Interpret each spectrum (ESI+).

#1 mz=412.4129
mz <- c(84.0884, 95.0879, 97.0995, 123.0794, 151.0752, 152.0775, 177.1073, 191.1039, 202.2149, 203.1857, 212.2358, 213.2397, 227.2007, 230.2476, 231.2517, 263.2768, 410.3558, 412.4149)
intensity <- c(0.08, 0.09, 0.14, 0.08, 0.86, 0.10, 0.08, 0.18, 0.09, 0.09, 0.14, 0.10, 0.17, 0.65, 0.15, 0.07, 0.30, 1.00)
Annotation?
Tentative composition C26H54NO2+. A better scan would help confirm this. tR 7.7 min.

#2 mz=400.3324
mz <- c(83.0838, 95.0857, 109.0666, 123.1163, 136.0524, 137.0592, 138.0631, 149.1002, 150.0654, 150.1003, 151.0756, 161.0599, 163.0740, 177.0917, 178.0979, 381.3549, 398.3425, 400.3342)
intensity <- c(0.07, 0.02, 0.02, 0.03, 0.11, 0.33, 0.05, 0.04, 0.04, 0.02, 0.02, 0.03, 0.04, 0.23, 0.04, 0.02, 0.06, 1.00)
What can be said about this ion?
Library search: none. No confident formula. By mass alone: 151.0756 C9H11O2+, 150.0654 C7H8N3O+, 123.1163 C9H15+, 95.0857 C7H11+. tR 8.0 min.

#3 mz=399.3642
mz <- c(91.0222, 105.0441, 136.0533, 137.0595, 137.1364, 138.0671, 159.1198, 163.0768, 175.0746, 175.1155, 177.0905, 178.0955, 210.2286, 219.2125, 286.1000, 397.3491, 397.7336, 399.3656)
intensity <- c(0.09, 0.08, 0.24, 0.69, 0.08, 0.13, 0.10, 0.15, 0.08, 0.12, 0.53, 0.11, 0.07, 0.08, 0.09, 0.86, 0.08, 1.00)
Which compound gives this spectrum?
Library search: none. No confident formula. By mass alone: 105.0441 C6H5N2+. tR 8.0 min.

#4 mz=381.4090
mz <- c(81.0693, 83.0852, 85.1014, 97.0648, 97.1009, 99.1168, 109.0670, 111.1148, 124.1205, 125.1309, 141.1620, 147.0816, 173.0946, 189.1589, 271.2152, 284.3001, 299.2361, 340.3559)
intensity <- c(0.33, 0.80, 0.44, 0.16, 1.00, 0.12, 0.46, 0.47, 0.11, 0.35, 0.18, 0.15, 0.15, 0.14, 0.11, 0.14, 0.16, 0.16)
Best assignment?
Tentative composition C26H53O+. A better scan would help confirm this. tR 8.1 min.

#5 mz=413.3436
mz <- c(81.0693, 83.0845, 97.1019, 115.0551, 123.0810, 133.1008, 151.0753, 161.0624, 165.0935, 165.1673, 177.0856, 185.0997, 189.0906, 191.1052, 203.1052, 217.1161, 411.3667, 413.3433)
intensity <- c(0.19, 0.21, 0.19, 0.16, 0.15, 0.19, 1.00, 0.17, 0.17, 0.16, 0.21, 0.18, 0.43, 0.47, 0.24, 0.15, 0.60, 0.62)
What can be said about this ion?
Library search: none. No confident formula. By mass alone: 151.0753 C9H11O2+, 133.1008 C10H13+, 81.0693 C6H9+. tR 7.9 min.

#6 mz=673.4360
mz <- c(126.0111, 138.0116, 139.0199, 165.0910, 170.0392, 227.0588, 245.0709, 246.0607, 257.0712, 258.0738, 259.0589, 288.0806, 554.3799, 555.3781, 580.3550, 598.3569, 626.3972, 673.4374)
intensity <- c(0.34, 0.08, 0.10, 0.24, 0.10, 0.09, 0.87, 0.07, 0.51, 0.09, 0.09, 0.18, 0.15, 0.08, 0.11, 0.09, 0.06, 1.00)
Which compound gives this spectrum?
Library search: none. No confident formula. By mass alone: 165.0910 C10H13O2+. tR 8.1 min.

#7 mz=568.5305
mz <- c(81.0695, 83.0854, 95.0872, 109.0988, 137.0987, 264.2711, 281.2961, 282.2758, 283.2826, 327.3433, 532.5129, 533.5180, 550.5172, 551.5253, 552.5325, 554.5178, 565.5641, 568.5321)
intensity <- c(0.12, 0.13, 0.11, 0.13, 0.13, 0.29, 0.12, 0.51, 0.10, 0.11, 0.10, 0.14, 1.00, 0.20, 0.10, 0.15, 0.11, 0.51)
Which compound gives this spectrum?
Ion C35H70NO4+, likely [M+H]+ of C35H69NO4; structure open. tR 7.9 min.

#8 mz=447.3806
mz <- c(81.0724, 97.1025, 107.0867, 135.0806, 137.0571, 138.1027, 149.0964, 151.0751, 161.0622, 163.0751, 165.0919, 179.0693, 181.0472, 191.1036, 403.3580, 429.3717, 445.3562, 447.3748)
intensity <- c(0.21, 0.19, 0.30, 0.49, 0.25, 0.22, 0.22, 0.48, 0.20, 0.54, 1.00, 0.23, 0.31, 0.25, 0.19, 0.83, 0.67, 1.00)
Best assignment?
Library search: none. No confident formula. By mass alone: 149.0964 C10H13O+, 138.1027 C7H12N3+, 135.0806 C9H11O+. tR 7.8 min.

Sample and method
Species: Homo sapiens
Acquired on: maXis
Study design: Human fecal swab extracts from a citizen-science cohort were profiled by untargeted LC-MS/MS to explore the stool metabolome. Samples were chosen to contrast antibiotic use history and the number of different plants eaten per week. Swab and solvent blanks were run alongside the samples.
Extract: 90% ethanol
Material: feces (swab extract)
Data set: AMG 500 09202016
